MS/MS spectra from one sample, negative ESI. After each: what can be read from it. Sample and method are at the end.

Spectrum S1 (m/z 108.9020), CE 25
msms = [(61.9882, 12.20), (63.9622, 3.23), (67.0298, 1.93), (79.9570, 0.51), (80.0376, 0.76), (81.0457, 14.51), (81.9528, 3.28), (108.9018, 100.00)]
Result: No annotation.

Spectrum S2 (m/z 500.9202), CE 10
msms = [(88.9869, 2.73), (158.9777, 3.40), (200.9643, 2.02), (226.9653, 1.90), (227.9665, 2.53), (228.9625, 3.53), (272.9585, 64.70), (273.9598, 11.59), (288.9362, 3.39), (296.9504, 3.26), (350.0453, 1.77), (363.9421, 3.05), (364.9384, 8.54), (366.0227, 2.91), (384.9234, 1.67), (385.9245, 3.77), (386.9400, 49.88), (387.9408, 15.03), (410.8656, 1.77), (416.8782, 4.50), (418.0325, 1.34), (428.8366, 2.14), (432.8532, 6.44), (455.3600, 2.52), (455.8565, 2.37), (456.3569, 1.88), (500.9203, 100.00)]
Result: Likely inorganic or metal-containing ion. Estimated probability 0.80.

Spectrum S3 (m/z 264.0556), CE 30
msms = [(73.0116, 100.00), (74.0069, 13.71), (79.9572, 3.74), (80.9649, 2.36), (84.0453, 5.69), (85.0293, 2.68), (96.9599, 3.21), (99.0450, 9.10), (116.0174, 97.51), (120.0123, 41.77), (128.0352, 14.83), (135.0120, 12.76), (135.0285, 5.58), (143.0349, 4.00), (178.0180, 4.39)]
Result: Ranked ion formulas (unconfirmed): C9H14NO6S- (score 0.84, explains 98%). Top candidate: [M-H]- of C9H15NO6S. Assuming C9H14NO6S-: main product ions: 178.0180 C5H8NO4S-, 135.0285 C8H7S-, 135.0120 C4H7O3S-, 128.0352 C5H6NO3-, 120.0123 C3H6NO2S-, 116.0174 C4H6NOS-, 99.0450 C5H7O2-, 84.0453 C4H6NO-, 74.0069 C2H4NS-, 73.0116 C3H5S-. Neutral losses: C5H7NO3 to 135.0120.

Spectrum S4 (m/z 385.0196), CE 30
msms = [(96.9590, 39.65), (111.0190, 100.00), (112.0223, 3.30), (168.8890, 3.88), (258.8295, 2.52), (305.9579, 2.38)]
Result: Ranked ion formulas (unconfirmed): C10H13N2O12S- (score 0.20, explains 75%). Fragments with one fitting formula: 111.0190 C4H3N2O2-.

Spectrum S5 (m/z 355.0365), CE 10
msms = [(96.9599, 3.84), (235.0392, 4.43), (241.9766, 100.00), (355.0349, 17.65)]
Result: Likely inorganic or metal-containing ion. This scan alone may not settle the call. Estimated probability 0.78.

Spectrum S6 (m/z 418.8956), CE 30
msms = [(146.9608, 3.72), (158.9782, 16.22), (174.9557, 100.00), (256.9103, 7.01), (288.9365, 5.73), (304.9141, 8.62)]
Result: Likely inorganic or metal-containing ion. Estimated probability 0.80.

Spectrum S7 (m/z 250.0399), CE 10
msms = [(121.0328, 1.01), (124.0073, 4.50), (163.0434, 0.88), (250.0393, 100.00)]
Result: Likely formula C8H13NO6S ([M-H]-, ion C8H12NO6S-). Estimated probability 0.85.
Assigned peaks: m/z 121.0328 C4H9O2S-; m/z 124.0073 C2H6NO3S-; m/z 163.0434 C6H11O3S- loss of C2HNO3; m/z 250.0393 C8H12NO6S- (precursor)

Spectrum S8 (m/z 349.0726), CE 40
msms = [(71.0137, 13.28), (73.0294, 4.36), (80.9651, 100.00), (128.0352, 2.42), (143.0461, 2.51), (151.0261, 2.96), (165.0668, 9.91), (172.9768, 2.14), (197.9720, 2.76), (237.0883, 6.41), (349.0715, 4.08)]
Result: Ranked ion formulas (unconfirmed): C12H17N2O8S- (score 0.11, explains 91%). Fragments with one fitting formula: 71.0137 C3H3O2-.

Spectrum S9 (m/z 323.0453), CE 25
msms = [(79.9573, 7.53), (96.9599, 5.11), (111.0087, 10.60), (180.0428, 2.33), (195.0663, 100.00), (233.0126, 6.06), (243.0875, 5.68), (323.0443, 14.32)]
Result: Ranked ion formulas (unconfirmed): C11H15O9S- (score 0.43, explains 89%); C12H11N4O5S- (score 0.21, explains 93%). Fragments with one fitting formula: 111.0087 C5H3O3-.

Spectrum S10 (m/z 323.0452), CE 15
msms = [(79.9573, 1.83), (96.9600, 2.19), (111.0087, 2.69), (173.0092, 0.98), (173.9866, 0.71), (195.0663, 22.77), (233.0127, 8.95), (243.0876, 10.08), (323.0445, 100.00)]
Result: Ranked ion formulas (unconfirmed): C11H15O9S- (score 0.73, explains 95%); C12H11N4O5S- (score 0.10, explains 94%). Top candidate: [M-H]- of C11H16O9S. Assuming C11H15O9S-: peaks explained: 243.0876 C11H15O6-, 233.0127 C8H9O6S-, 195.0663 C10H11O4-, 173.0092 C6H5O6-, 111.0087 C5H3O3-, 96.9600 HO4S-. Neutral losses: SO3 to 243.0876.

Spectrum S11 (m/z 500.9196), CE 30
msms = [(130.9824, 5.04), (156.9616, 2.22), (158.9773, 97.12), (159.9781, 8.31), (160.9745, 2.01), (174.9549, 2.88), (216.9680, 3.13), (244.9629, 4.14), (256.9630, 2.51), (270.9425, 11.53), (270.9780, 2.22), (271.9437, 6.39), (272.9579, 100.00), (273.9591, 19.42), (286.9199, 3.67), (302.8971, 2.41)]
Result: Likely inorganic or metal-containing ion. Estimated probability 0.80.

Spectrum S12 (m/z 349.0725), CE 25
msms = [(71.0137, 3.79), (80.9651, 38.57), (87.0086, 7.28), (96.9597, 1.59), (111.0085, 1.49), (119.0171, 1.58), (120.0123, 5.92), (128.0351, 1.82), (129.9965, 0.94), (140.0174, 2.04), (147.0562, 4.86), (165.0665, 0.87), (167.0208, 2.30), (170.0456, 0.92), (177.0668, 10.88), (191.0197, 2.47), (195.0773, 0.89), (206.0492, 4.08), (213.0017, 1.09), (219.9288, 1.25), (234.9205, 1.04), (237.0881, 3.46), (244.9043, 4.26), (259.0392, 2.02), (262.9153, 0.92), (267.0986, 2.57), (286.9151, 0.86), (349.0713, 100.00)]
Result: Ranked ion formulas (unconfirmed): C12H17N2O8S- (score 0.20, explains 89%). Fragments with one fitting formula: 87.0086 C3H3O3-, 71.0137 C3H3O2-.

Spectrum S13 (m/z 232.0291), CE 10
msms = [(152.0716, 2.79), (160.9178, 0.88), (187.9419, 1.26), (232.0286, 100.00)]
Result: Likely formula C8H11NO5S ([M-H]-, ion C8H10NO5S-). Likely class: Organic sulfuric acids and derivatives. Estimated probability 0.90.
Assigned peaks: m/z 152.0716 C8H10NO2- loss of SO3; m/z 232.0286 C8H10NO5S- (precursor)
Chance of each structure for C8H11NO5S [M-H]-: dopamine 3-O-sulfate, NCCc1ccc(O)c(OS(=O)(=O)O)c1 (0.09); dopamine 4-O-sulfate, NCCc1ccc(OS(=O)(=O)O)c(O)c1 (0.06); other (0.85)

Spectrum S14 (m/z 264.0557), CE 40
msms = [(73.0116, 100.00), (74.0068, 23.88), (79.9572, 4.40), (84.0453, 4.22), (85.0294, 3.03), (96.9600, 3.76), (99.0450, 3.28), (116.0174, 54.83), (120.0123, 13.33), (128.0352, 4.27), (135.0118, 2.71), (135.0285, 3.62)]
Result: Ranked ion formulas (unconfirmed): C9H14NO6S- (score 0.88, explains 96%). Top candidate: [M-H]- of C9H15NO6S. Assuming C9H14NO6S-: peaks explained: 128.0352 C5H6NO3-, 120.0123 C3H6NO2S-, 116.0174 C4H6NOS-, 84.0453 C4H6NO-, 74.0068 C2H4NS-, 73.0116 C3H5S-.

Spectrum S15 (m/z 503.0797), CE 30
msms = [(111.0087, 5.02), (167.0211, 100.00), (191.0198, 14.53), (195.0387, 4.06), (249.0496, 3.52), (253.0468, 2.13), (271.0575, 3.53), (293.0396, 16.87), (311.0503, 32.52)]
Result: Ranked ion formulas (unconfirmed): C18H19N2O15- (score 0.08, explains 96%). Fragments with one fitting formula: 111.0087 C5H3O3-.

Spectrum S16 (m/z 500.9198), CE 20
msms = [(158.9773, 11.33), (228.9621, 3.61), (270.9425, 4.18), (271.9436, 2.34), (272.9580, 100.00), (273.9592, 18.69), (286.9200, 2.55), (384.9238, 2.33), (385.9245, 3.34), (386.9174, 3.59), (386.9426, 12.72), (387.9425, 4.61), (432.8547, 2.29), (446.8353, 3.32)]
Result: Likely inorganic or metal-containing ion. Estimated probability 0.80.

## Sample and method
Source given for the study: Homo sapiens
Dataset: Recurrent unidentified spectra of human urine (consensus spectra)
